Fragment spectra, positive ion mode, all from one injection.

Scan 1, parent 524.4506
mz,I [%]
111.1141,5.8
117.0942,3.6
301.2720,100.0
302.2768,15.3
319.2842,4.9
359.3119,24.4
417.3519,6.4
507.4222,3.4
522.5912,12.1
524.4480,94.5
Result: Tentative composition C28H62NO7+. Much of the strong signal is not assigned to this ion. Elutes at 33.0 min.

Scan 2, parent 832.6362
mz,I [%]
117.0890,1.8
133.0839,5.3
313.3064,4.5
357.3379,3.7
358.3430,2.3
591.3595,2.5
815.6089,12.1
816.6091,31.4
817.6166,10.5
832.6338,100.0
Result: C42H90NO14+; most likely C42H86O14 as [M+NH4]+. No structure assigned. Elutes at 32.6 min.

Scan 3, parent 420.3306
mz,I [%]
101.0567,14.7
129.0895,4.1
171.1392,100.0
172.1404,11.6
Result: Tentative composition C22H46NO6+. Elutes at 29.7 min.

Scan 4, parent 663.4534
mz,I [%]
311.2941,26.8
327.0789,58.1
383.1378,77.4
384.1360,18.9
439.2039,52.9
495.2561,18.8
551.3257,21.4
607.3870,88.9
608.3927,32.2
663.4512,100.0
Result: [M+H]+ of C42H63O4P, probably Tris(2,4-di-tert-butylphenyl)phosphate, CC(C)(C)c1ccc(OP(=O)(Oc2ccc(C(C)(C)C)cc2C(C)(C)C)Oc2ccc(C(C)(C)C)cc2C(C)(C)C)c(C(C)(C)C)c1. Likely class: Organic phosphoric acids and derivatives. Elutes at 33.8 min.
Candidates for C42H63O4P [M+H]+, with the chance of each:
Tris(2,4-di-tert-butylphenyl)phosphate, CC(C)(C)c1ccc(OP(=O)(Oc2ccc(C(C)(C)C)cc2C(C)(C)C)Oc2ccc(C(C)(C)C)cc2C(C)(C)C)c(C(C)(C)C)c1: 74%
other: 26%
Fragment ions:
m/z 663.4512 precursor
m/z 607.3870 C38H56O4P+ (C4H8 lost)
m/z 551.3257 C34H48O4P+ (C8H16 lost)
m/z 439.2039 C26H32O4P+
m/z 383.1378 C22H24O4P+

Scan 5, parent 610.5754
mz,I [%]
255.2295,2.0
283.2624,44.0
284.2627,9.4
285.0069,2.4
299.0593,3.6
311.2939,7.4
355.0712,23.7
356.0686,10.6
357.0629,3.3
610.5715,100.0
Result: Tentative composition C38H76NO4+. Elutes at 30.3 min.
Fragment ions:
m/z 610.5715 precursor
m/z 311.2939 C20H39O2+
m/z 283.2624 C18H35O2+
m/z 255.2295 C16H31O2+

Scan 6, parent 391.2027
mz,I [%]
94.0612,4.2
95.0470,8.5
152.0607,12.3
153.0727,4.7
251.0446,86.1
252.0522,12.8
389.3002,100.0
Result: Ion formula C22H32O4P+; adduct and structure open. Likely class: Organic phosphoric acids and derivatives. Elutes at 29.5 min.
Fragment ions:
m/z 252.0522 C12H13O4P+•
m/z 251.0446 C12H12O4P+ (C10H20 lost)
m/z 152.0607 C12H8+•

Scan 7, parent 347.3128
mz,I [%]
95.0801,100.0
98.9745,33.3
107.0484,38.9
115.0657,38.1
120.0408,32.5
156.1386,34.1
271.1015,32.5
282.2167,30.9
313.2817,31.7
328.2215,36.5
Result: No formula scored well. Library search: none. Elutes at 30.5 min.

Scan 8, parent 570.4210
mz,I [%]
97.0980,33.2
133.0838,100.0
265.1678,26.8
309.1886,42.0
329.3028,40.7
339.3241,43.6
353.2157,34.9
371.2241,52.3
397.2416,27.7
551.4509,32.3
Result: Tentative composition C28H60NO10+. Elutes at 32.3 min.

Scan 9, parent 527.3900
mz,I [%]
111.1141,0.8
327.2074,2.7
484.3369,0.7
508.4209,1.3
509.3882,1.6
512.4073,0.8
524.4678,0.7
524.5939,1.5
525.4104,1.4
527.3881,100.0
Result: Tentative composition C28H56NaO7+. This ion alone may not settle the call. Elutes at 33.5 min.

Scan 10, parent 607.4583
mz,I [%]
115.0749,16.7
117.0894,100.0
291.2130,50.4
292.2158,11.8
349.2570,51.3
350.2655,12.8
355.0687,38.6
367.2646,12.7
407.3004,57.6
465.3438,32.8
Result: Likely siloxane background ion. A better scan would help confirm this. Elutes at 30.9 min.

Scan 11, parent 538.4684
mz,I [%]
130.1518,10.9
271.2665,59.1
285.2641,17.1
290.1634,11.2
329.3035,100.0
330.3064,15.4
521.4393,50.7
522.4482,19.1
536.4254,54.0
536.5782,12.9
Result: Neutral losses: NH3 to 521.4393. No formula scored well. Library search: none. Elutes at 33.3 min.

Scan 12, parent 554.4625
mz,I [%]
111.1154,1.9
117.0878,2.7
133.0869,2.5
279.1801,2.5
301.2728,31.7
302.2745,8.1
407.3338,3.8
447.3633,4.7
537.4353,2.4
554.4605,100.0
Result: C29H64NO8+; most likely C29H60O8 as [M+NH4]+. No structure assigned. Elutes at 31.7 min.
Fragment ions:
m/z 554.4605 precursor
m/z 537.4353 C29H61O8+ (NH3 lost)
m/z 407.3338 C22H47O6+ (C7H17NO2 lost)
m/z 301.2728 C18H37O3+
m/z 279.1801 C13H27O6+
m/z 111.1154 C8H15+

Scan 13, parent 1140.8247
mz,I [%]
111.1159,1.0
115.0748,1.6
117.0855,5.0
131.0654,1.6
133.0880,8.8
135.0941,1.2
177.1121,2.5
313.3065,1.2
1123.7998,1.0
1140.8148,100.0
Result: Tentative composition C56H118NO21+. Elutes at 32.0 min.
Fragment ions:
m/z 1140.8148 precursor
m/z 313.3065 C20H41O2+
m/z 177.1121 C8H17O4+
m/z 115.0748 C6H11O2+
m/z 111.1159 C8H15+

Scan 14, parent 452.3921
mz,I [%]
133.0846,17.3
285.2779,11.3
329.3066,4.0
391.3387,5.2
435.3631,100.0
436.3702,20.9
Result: Neutral losses: NH3 to 435.3631. Candidate ion formulas, none certain: C28H54NOS+ (49% of fragment height). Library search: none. Elutes at 30.6 min.

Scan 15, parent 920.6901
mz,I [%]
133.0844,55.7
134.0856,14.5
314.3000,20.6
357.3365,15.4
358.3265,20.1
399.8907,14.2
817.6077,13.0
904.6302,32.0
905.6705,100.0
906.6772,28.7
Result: No formula scored well. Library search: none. Elutes at 32.4 min.

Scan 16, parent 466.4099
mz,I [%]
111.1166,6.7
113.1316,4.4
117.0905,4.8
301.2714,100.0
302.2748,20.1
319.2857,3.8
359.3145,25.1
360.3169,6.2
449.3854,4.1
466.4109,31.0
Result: Low-mass fragments fit 111.1166 C8H15+. Candidate ion formulas, none certain: C29H53N3Na+ (34% of fragment height). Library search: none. Elutes at 32.2 min.

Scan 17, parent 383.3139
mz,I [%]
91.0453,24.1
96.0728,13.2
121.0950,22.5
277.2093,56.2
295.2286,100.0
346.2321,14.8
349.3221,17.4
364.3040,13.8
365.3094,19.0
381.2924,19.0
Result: Tentative composition C23H43O4+. This ion alone may not settle the call. Much of the strong signal is not assigned to this ion. Elutes at 27.8 min.

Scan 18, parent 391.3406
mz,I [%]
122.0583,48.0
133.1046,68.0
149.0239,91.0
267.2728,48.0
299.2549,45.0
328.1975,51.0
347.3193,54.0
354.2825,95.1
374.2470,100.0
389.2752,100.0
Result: Tentative composition C22H47O5+. This ion alone may not settle the call. Elutes at 30.7 min.

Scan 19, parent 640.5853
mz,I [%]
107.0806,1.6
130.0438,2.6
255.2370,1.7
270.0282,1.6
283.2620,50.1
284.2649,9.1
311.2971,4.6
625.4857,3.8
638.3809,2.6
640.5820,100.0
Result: Tentative composition C39H78NO5+. Elutes at 30.2 min.
Fragment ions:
m/z 640.5820 precursor
m/z 283.2620 C18H35O2+

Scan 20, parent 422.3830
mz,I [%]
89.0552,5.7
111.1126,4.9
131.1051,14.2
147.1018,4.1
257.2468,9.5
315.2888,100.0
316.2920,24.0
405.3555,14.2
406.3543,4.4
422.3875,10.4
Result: C23H52NO5+; most likely C23H48O5 as [M+NH4]+. No structure assigned. Much of the strong signal is not assigned to this ion. Elutes at 32.5 min.

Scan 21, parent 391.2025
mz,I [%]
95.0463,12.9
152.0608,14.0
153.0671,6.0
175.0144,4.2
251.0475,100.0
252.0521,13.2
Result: Ion formula C22H32O4P+; adduct and structure open. A better scan would help confirm this. Elutes at 29.6 min.

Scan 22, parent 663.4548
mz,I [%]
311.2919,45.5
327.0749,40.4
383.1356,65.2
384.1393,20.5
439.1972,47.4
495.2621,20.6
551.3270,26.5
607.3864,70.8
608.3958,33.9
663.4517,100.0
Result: Ion formula C42H64O4P+; adduct and structure open. A better scan would help confirm this. Elutes at 33.8 min.

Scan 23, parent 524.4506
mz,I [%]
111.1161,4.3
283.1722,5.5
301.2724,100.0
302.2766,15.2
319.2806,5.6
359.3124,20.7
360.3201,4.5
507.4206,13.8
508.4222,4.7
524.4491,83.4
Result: Tentative composition C28H62NO7+. Much of the strong signal is not assigned to this ion. Elutes at 33.0 min.

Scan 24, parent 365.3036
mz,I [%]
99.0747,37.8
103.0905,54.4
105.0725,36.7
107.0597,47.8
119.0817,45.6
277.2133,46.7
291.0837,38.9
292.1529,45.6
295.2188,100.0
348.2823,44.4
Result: Tentative composition C23H41O3+. A better scan would help confirm this. Much of the strong signal is not assigned to this ion. Elutes at 27.7 min.

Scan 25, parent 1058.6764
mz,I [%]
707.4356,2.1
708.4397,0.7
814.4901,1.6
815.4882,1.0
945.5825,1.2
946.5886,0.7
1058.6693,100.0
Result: Tentatively CCCCCCCCCCCCCC1CC(=O)NC(CCC(=O)O)C(=O)NC(C(C)C)C(=O)NC(CC(C)C)C(=O)NC(C(C)C)C(=O)NC(CC(=O)O)C(=O)NC(CC(C)C)C(=O)NC(CC(C)C)C(=O)O1 or a related isomer (C53H93N7O13, [M+Na]+). Likely class: Peptidomimetics. Elutes at 31.1 min.

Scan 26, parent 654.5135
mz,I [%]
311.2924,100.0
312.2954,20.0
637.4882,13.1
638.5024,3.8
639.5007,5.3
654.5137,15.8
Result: [M+NH4]+ of C34H68O10; probably CCCCCCCCCCCCCCCCCC(=O)OCCOCCOCCOCCOCCOCCOCCOCCO or a near isomer. Likely class: Fatty Acyls. Elutes at 33.4 min.
Candidates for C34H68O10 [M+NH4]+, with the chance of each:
CCCCCCCCCCCCCCCCCC(=O)OCCOCCOCCOCCOCCOCCOCCOCCO: 71%
other: 29%
Fragment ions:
m/z 654.5137 precursor
m/z 637.4882 C34H69O10+ (NH3 lost)
m/z 311.2924 C20H39O2+

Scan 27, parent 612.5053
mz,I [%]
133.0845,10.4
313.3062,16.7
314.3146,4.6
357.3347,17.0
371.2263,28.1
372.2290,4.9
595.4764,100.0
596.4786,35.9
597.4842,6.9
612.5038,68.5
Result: Tentatively CCCCCCCCCCCCCCCCOCCOCCOCCOCCOCCOCCOCCOCCO or a related isomer (C32H66O9, [M+NH4]+). Likely class: Organooxygen compounds. Elutes at 32.9 min.
Candidates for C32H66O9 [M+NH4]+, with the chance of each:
CCCCCCCCCCCCCCCCOCCOCCOCCOCCOCCOCCOCCOCCO: 58%
other: 42%
Fragment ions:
m/z 612.5038 precursor
m/z 595.4764 C32H67O9+ (NH3 lost)
m/z 371.2263 C16H35O9+

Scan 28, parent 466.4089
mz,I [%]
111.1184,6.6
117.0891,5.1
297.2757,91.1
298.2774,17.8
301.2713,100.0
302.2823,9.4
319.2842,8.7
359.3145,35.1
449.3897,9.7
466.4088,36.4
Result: Tentative composition C25H56NO6+. A better scan would help confirm this. Much of the strong signal is not assigned to this ion. Elutes at 32.2 min.

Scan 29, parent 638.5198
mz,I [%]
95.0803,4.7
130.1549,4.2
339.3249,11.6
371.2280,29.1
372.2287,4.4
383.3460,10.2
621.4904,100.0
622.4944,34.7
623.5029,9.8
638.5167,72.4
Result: C34H72NO9+; most likely C34H68O9 as [M+NH4]+. No structure assigned. Elutes at 33.1 min.
Candidates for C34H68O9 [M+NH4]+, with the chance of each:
CCCCCCCCC=CCCCCCCCCOCCOCCOCCOCCOCCOCCOCCOCCO: 40%
other: 60%
Fragment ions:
m/z 638.5167 precursor
m/z 621.4904 C34H69O9+ (NH3 lost)
m/z 371.2280 C16H35O9+
m/z 339.3249 C22H43O2+

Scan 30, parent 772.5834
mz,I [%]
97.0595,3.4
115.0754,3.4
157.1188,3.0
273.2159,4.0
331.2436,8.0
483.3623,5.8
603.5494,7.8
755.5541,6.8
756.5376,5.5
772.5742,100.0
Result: Neutral losses: NH3 to 755.5541. Low-mass fragments fit 115.0754 C6H11O2+. No formula scored well. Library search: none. Elutes at 27.8 min.

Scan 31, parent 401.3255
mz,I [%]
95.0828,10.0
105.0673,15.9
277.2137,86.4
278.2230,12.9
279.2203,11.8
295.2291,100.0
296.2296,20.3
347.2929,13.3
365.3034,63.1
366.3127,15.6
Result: Neutral losses: 2 H2O to 365.3034, 3 H2O to 347.2929. No formula scored well. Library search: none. Elutes at 27.7 min.

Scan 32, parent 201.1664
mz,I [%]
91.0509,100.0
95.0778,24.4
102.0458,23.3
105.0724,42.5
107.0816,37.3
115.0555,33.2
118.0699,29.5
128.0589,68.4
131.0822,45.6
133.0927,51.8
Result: No formula scored well. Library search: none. Elutes at 28.5 min.

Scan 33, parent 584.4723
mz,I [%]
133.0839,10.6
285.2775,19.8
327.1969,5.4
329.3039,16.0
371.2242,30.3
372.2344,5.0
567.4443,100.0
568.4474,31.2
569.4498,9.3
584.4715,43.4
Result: Tentatively CCCCCCCCCCCCCCOCCOCCOCCOCCOCCOCCOCCOCCO or a related isomer (C30H62O9, [M+NH4]+). Likely class: Organooxygen compounds. Elutes at 30.4 min.
Candidates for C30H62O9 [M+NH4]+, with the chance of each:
CCCCCCCCCCCCCCOCCOCCOCCOCCOCCOCCOCCOCCO: 56%
other: 44%
Fragment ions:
m/z 584.4715 precursor
m/z 567.4443 C30H63O9+ (NH3 lost)
m/z 371.2242 C16H35O9+
m/z 285.2775 C18H37O2+

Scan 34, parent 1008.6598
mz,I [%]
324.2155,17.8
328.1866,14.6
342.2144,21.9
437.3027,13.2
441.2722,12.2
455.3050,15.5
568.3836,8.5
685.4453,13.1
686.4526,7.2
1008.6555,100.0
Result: C51H90N7O13+; most likely C51H89N7O13 as [M+H]+. No structure assigned. Elutes at 30.0 min.
Candidates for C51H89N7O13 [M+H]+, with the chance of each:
Surfactin A, CC(C)CCCCCCCC1CC(=O)NC(CCC(=O)O)C(=O)NC(CC(C)C)C(=O)NC(CC(C)C)C(=O)NC(C(C)C)C(=O)NC(CC(=O)O)C(=O)NC(CC(C)C)C(=O)NC(CC(C)C)C(=O)O1: 9%
CCC(C)C1NC(=O)C(CC(C)C)NC(=O)C(CC(=O)O)NC(=O)C(C(C)C)NC(=O)C(CC(C)C)NC(=O)C(CC(C)C)NC(=O)C(CCC(=O)O)NC(=O)CC(CCCCCCCC(C)C)OC1=O: 3%
other: 88%

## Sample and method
Species: Streptomyces
MS platform: micrOTOF-Q II
Sample metadata: extract: ethyl acetate; setting: deep sea; material: bacterial culture extract; medium: A1 liquid medium; insecticidal activity class: C; method: C18 reverse phase, ESI positive, micrOTOF-Q II
Study: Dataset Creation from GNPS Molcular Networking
